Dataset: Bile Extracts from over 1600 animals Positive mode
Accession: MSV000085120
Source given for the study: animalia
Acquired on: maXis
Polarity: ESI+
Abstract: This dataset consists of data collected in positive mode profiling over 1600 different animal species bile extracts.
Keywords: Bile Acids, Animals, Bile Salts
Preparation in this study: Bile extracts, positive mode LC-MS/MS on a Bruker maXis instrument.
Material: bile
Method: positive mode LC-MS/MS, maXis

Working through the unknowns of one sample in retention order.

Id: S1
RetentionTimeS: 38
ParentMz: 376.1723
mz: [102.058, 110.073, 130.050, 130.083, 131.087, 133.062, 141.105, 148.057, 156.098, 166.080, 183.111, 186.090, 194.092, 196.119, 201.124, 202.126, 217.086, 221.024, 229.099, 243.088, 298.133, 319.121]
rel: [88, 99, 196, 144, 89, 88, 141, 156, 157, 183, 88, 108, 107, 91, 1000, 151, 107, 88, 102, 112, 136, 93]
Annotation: Ion formula probably C15H26N3O8+. This spectrum alone may not be enough to confirm it.
Peaks: 217.086 C13H13O3+; 194.092 C9H12N3O2+; 186.090 C12H12NO+; 183.111 C9H15N2O2+; 166.080 C4H12N3O4+; 130.050 C5H8NO3+

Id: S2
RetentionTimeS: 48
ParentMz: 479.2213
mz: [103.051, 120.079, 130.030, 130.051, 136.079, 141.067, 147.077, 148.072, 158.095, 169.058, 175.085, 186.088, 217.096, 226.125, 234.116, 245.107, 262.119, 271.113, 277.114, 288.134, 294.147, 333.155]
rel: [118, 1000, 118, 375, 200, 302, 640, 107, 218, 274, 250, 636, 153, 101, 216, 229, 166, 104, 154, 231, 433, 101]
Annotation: Ion formula probably C21H31N6O7+.
Peaks: 333.155 C16H21N4O4+; 288.134 C15H18N3O3+; 277.114 C9H17N4O6+; 271.113 C9H15N6O4+; 217.096 C12H13N2O2+; 175.085 C10H11N2O+; 158.095 C11H12N+; 148.072 C4H10N3O3+; 147.077 C5H11N2O3+; 120.079 C8H10N+

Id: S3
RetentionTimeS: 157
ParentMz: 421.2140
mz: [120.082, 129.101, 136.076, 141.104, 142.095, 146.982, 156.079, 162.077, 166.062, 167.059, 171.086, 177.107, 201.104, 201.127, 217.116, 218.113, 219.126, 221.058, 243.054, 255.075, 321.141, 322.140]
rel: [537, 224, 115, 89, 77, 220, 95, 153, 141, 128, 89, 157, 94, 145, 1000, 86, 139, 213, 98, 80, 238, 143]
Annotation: Ion formula probably C18H33N2O9+. This spectrum alone may not be enough to confirm it.
Peaks: 221.058 C15H9O2+; 217.116 C9H17N2O4+; 201.127 C14H17O+; 167.059 C11H7N2+; 156.079 C11H10N+; 136.076 C8H10NO+; 129.101 C6H13N2O+

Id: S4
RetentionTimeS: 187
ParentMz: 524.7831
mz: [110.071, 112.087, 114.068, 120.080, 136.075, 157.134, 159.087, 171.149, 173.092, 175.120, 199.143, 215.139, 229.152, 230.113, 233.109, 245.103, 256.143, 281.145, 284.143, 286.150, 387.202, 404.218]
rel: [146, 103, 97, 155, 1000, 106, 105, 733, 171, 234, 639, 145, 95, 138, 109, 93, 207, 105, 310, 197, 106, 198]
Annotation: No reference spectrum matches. Formula: undetermined. Small ions: 171.149 C9H19N2O+.

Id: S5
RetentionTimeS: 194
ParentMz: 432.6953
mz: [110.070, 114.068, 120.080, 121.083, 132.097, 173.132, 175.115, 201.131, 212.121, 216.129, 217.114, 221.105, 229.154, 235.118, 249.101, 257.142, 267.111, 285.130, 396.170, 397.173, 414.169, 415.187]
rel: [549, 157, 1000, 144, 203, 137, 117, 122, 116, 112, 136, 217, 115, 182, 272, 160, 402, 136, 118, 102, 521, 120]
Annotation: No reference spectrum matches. Formula: undetermined. Small ions: 173.132 C13H17+, 120.080 C8H10N+. Commonly read as 120.080 (phenylalanine immonium), though other structures fit.

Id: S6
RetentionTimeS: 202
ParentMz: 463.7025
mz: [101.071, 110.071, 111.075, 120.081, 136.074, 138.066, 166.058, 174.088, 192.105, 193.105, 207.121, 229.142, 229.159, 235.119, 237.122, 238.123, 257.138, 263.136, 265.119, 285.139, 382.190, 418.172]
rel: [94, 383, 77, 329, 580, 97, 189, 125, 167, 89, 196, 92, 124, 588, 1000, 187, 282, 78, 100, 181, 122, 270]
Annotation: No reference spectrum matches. Formula: undetermined. Small ions: 120.081 C8H10N+, 101.071 C4H9N2O+. Commonly read as 120.081 (phenylalanine immonium), though other structures fit.
